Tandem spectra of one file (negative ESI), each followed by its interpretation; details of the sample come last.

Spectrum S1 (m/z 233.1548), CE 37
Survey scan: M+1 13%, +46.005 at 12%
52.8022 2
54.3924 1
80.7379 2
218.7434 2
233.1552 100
Ion formula probably C15H21O2-. This ion alone may not settle the call. Retention 2906 s.

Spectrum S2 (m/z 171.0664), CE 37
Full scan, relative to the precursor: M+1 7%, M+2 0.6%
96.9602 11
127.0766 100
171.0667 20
Likely formula C8H12O4 ([M-H]-, ion C8H11O4-). (p = 0.88). Retention 2902 s.
Structure candidates for C8H12O4 [M-H]-, most likely first: 1,4-Cyclohexanedicarboxylic acid, O=C(O)C1CCC(C(=O)O)CC1: 36%; something else: 64%

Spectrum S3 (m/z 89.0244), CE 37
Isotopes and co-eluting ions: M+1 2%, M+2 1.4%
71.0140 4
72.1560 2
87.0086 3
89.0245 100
The ion is C3H5O3-. A better scan would help confirm this. Retention 2921 s.

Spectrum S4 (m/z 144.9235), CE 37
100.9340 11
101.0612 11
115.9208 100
Reads as inorganic or metal-containing ion. (p = 0.80). Retention 2916 s.

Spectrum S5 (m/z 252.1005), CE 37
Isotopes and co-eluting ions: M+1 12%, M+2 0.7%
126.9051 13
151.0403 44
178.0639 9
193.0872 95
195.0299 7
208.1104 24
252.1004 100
Tentative formulas, best first: C9H19NO5P- 0.35. Precursor loses CO2 to 208.1104. Retention 2907 s.

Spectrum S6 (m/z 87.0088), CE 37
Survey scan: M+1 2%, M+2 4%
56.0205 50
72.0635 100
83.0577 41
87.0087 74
The ion is C3H3O3-. Much of the strong signal is not assigned to this ion. Retention 2918 s.

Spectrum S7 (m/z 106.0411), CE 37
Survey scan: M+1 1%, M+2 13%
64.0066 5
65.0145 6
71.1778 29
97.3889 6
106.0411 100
Ion formula probably C5H4N3-. Possibly formed in the source. Retention 2910 s.

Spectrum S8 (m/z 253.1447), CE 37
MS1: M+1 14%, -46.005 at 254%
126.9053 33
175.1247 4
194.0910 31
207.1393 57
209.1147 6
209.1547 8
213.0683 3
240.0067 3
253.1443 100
Main product ions: 209.1547 C13H21O2-, 207.1393 C13H19O2-. The ion is C14H21O4-. Retention 2906 s.

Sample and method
Source: Mus musculus
Acquired on: Thermo Q Exactive Plus Orbitrap
Preparation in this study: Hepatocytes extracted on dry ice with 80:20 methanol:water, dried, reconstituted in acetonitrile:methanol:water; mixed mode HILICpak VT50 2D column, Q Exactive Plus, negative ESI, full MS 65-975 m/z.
Run details: time: 60 min after glutamine; genotype: GLS2 knockout; treatment: 5 mM glutamine resupply after glutamine-free medium; material: primary hepatocytes; chromatography: Other; HILICpak VT50 2D column (150 mm x 2.0 mm, 5 µm particle size, Shodex, Japan)
Data set: GLS2KO vs WT mouse hepatocytes
